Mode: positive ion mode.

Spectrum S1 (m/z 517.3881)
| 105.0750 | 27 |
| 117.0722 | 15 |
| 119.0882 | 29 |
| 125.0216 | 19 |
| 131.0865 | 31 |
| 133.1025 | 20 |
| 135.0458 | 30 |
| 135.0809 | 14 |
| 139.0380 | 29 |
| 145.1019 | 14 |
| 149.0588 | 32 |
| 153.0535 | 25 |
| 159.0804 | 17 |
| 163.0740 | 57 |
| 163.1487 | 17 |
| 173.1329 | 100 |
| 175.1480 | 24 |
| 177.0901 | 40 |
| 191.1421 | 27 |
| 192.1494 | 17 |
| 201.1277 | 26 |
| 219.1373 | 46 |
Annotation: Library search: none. No confident formula. By mass alone: 173.1329 C13H17+, 163.1487 C12H19+, 145.1019 C11H13+, 135.0809 C9H11O+, 131.0865 C10H11+. Retention time: 8.3 min.

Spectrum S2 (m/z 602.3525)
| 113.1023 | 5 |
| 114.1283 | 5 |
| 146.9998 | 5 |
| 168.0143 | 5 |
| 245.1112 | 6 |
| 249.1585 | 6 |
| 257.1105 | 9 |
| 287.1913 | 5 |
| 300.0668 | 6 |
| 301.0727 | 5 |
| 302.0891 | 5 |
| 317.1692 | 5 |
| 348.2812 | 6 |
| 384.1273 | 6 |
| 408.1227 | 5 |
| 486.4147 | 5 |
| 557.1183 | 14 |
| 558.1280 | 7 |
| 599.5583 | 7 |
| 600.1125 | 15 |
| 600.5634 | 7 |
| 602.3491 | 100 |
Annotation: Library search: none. No confident formula. By mass alone: 114.1283 C7H16N+. Retention time: 5.0 min.

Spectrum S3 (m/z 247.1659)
| 107.0635 | 8 |
| 110.0668 | 6 |
| 121.0827 | 5 |
| 124.0878 | 100 | C6H10N3+
| 125.0881 | 7 |
| 148.0868 | 27 | C8H10N3+ (loss of C4H9N3)
| 149.0821 | 6 | C7H9N4+ (loss of C5H10N2)
| 149.0990 | 6 |
| 189.1132 | 14 | C10H13N4+ (loss of C2H6N2)
Annotation: Best ion formula, uncertain: C12H19N6+. Retention time: 8.8 min.

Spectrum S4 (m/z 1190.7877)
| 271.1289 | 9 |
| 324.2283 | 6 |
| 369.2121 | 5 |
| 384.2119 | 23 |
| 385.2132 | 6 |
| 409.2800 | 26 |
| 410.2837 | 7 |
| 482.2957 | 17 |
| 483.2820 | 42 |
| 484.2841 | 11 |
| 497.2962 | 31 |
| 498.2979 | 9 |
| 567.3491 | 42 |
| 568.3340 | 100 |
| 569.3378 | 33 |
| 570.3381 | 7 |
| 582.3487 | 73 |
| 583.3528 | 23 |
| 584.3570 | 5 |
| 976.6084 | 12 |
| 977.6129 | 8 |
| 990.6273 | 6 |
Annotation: Best ion formula, uncertain: C59H105N12O13+. The selected precursor is its M+1 isotope peak. Retention time: 6.4 min.

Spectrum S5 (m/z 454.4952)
| 111.1207 | 4 |
| 226.2478 | 6 |
| 257.2659 | 4 |
| 280.3069 | 4 |
| 282.3210 | 31 |
| 283.3211 | 11 |
| 284.2982 | 4 |
| 284.3317 | 27 | C19H42N+
| 285.3322 | 7 |
| 300.2951 | 10 |
| 300.3249 | 100 | C19H42NO+
| 301.3282 | 7 |
| 324.3291 | 15 |
| 331.1337 | 4 |
| 338.3783 | 5 | C23H48N+
| 452.4813 | 7 |
| 452.5159 | 6 |
| 454.4981 | 11 | C30H64NO+ (precursor)
Annotation: Best ion formula, uncertain: C30H64NO+. A better scan would help confirm this. Retention time: 10.4 min.

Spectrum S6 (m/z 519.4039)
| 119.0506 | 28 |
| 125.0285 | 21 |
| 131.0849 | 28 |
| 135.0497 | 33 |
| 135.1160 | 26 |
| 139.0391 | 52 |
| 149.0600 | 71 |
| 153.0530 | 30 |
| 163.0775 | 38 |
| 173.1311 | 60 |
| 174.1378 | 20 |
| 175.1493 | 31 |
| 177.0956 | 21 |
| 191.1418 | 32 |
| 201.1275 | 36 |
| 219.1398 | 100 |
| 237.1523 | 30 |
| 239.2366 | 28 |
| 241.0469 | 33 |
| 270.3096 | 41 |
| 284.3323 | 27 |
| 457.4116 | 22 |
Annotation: Best ion formula, uncertain: C32H55O5+. Much of the strong signal is not assigned to this ion. Retention time: 8.7 min.

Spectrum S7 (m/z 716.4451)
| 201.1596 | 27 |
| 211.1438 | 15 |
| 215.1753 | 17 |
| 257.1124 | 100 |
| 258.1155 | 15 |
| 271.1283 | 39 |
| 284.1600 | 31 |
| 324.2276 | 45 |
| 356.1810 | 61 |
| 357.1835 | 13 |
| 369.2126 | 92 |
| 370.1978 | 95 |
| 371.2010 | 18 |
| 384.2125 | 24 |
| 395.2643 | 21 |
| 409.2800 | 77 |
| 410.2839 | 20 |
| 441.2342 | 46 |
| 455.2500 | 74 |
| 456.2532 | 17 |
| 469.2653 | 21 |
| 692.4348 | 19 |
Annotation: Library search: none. No confident formula. Retention time: 5.9 min.

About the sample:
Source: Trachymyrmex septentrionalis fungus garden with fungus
MS platform: maXis
Material: fungus garden
Strain: JKS1884
Extract: dichloromethane-methanol 2:1
Method: C18 reverse phase, ESI positive, maXis Q-TOF
Dataset: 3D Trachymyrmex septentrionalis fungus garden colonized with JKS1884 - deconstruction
